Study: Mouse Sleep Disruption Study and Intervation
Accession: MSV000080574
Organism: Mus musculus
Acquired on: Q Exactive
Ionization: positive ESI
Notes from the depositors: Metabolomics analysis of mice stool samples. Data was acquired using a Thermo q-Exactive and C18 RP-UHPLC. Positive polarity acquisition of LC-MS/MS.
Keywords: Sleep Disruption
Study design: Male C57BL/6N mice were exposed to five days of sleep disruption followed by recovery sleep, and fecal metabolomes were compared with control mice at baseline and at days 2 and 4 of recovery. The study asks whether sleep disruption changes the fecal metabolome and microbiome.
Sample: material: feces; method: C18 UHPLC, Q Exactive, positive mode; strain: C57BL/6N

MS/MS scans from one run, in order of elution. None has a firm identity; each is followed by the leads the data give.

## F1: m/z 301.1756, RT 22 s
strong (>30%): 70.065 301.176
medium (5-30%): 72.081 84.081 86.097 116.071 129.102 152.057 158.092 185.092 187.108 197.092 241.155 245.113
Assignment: Ion formula probably C14H25N2O5+. Likely class: Carboxylic acids and derivatives. (p = 0.70).
Peak assignments: m/z 301.176 precursor | m/z 245.113 C10H17N2O5+ (loss of C4H8) | m/z 241.155 C12H21N2O3+ (loss of C2H4O2) | m/z 197.092 C9H13N2O3+ (loss of C5H12O2) | m/z 187.108 C8H15N2O3+ (loss of C6H10O2) | m/z 185.092 C8H13N2O3+ (loss of C6H12O2) | m/z 116.071 C5H10NO2+ (loss of C9H15NO3) | m/z 86.097 C5H12N+ | m/z 84.081 C5H10N+ | m/z 72.081 C4H10N+ | m/z 70.065 C4H8N+

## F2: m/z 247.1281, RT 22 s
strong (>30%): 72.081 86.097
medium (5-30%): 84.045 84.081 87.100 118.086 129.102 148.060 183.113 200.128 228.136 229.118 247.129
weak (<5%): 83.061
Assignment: C10H19N2O5+; most likely C10H18N2O5 as [M+H]+. No structure assigned. (p = 0.99).
Peak assignments: m/z 247.129 precursor | m/z 229.118 C10H17N2O4+ (loss of H2O) | m/z 183.113 C9H15N2O2+ (loss of CH2O2 + H2O) | m/z 148.060 C5H10NO4+ (loss of C5H9NO) | m/z 118.086 C5H12NO2+ (loss of C5H7NO3) | m/z 86.097 C5H12N+ (loss of C5H7NO5) | m/z 84.081 C5H10N+ (loss of C5H9NO5) | m/z 84.045 C4H6NO+ (loss of C6H13NO4) | m/z 83.061 C4H7N2+ (loss of C6H12O5) | m/z 72.081 C4H10N+ (loss of C6H9NO5)
Ranked candidates for C10H18N2O5 [M+H]+: Ile-Asp, CCC(C)C(N)C(=O)NC(CC(=O)O)C(=O)O, p=13% | Leu-Asp, CC(C)CC(N)C(=O)NC(CC(=O)O)C(=O)O, p=11% | Asp-Ile, CCC(C)C(NC(=O)C(N)CC(=O)O)C(=O)O, p=7% | none of these, p=69%

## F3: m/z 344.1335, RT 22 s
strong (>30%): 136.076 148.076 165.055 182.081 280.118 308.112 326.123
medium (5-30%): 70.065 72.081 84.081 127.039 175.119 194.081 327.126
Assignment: Likely N-Fructosyl tyrosine, O=C(O)C(Cc1ccc(O)cc1)NCC1(O)OC(CO)C(O)C1O or a close isomer (C15H21NO8, [M+H]+). (p = 0.88).
Peak assignments: m/z 326.123 C15H20NO7+ (loss of H2O) | m/z 308.112 C15H18NO6+ (loss of 2 H2O) | m/z 280.118 C14H18NO5+ (loss of CH2O2 + H2O) | m/z 194.081 C10H12NO3+ (loss of C5H10O5) | m/z 182.081 C9H12NO3+ (loss of C6H10O5) | m/z 165.055 C9H9O3+ (loss of C6H13NO5) | m/z 148.076 C9H10NO+ (loss of C6H12O7) | m/z 136.076 C8H10NO+ | m/z 127.039 C6H7O3+ | m/z 84.081 C5H10N+ | m/z 72.081 C4H10N+ | m/z 70.065 C4H8N+
Ranked candidates for C15H21NO8 [M+H]+: N-Fructosyl tyrosine, O=C(O)C(Cc1ccc(O)cc1)NCC1(O)OC(CO)C(O)C1O, p=27% | N-(1-deoxy-fructopyranos-1-yl)-tyrosine betaine, O=C(O)C(Cc1ccc(O)cc1)NCC1(O)OCC(O)C(O)C1O, p=15% | O=C(O)C(Cc1ccc(O)cc1)NCC(=O)C(O)C(O)C(O)CO, p=3% | none of these, p=55%

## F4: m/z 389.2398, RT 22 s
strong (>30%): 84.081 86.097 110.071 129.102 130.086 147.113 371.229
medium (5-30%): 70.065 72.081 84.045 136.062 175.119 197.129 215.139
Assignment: Tentatively glutamylleucyllysine, CC(C)CC(NC(=O)C(N)CCC(=O)O)C(=O)NC(CCCCN)C(=O)O or a related isomer (C17H32N4O6, [M+H]+). Likely class: Polypeptides. (p = 0.52).
Peak assignments: m/z 371.229 C17H31N4O5+ (loss of H2O) | m/z 215.139 C10H19N2O3+ (loss of C7H14N2O3) | m/z 197.129 C10H17N2O2+ (loss of C7H16N2O4) | m/z 175.119 C6H15N4O2+ | m/z 147.113 C6H15N2O2+ | m/z 130.086 C6H12NO2+ | m/z 110.071 C5H8N3+ | m/z 86.097 C5H12N+ | m/z 84.081 C5H10N+ | m/z 84.045 C4H6NO+ | m/z 72.081 C4H10N+ | m/z 70.065 C4H8N+
Ranked candidates for C17H32N4O6 [M+H]+: glutamylleucyllysine, CC(C)CC(NC(=O)C(N)CCC(=O)O)C(=O)NC(CCCCN)C(=O)O, p=21% | leucylglutamyllysine, CC(C)CC(N)C(=O)NC(CCC(=O)O)C(=O)NC(CCCCN)C(=O)O, p=9% | glutamylisoleucyllysine, CCC(C)C(NC(=O)C(N)CCC(=O)O)C(=O)NC(CCCCN)C(=O)O, p=6% | IEK, CCC(C)C(N)C(=O)NC(CCC(=O)O)C(=O)NC(CCCCN)C(=O)O, p=4% | none of these, p=60%

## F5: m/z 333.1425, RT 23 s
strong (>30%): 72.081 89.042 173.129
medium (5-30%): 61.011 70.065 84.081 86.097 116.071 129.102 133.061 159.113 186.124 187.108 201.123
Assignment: Ion formula probably C12H21N4O7+. This scan alone may not settle the call. (p = 0.72).
Peak assignments: m/z 201.123 C9H17N2O3+ (loss of C3H4N2O4) | m/z 187.108 C8H15N2O3+ (loss of C4H6N2O4) | m/z 186.124 C8H16N3O2+ (loss of C4H5NO5) | m/z 173.129 C8H17N2O2+ (loss of C4H4N2O5) | m/z 159.113 C7H15N2O2+ (loss of C5H6N2O5) | m/z 133.061 C4H9N2O3+ | m/z 116.071 C5H10NO2+ | m/z 86.097 C5H12N+ | m/z 84.081 C5H10N+ | m/z 72.081 C4H10N+ | m/z 70.065 C4H8N+

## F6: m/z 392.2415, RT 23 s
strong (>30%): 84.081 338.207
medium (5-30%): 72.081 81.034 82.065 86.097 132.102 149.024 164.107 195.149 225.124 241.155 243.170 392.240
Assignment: Fragments with one fitting formula: 86.097 C5H12N+, 84.081 C5H10N+, 82.065 C5H8N+, 81.034 C5H5O+, 72.081 C4H10N+. No formula scored well. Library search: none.

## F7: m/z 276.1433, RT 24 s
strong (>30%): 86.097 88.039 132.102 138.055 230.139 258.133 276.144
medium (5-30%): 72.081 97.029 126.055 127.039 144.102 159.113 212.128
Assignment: Ion formula probably C12H22NO6+. This scan alone may not settle the call. (p = 0.78).
Peak assignments: m/z 276.144 precursor | m/z 258.133 C12H20NO5+ (loss of H2O) | m/z 230.139 C11H20NO4+ (loss of CH2O2) | m/z 212.128 C11H18NO3+ (loss of CH2O2 + H2O) | m/z 144.102 C7H14NO2+ (loss of C5H8O4) | m/z 138.055 C7H8NO2+ (loss of C5H14O4) | m/z 132.102 C6H14NO2+ (loss of C6H8O4) | m/z 127.039 C6H7O3+ (loss of C6H15NO3) | m/z 126.055 C6H8NO2+ (loss of C6H14O4) | m/z 97.029 C5H5O2+ (loss of C7H17NO4) | m/z 88.039 C3H6NO2+ (loss of C9H16O4) | m/z 86.097 C5H12N+ (loss of C7H10O6) | m/z 72.081 C4H10N+

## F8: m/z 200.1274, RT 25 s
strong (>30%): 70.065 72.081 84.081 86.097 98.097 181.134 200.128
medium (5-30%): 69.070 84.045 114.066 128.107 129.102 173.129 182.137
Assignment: The ion is C10H18NO3+. (p = 0.98).
Peak assignments: m/z 200.128 precursor | m/z 128.107 C7H14NO+ (loss of C3H4O2) | m/z 98.097 C6H12N+ (loss of C4H6O3) | m/z 86.097 C5H12N+ (loss of C5H6O3) | m/z 84.081 C5H10N+ (loss of C5H8O3) | m/z 84.045 C4H6NO+ (loss of C6H12O2) | m/z 72.081 C4H10N+ (loss of C6H8O3) | m/z 70.065 C4H8N+ (loss of C6H10O3) | m/z 69.070 C5H9+ (loss of C5H9NO3)
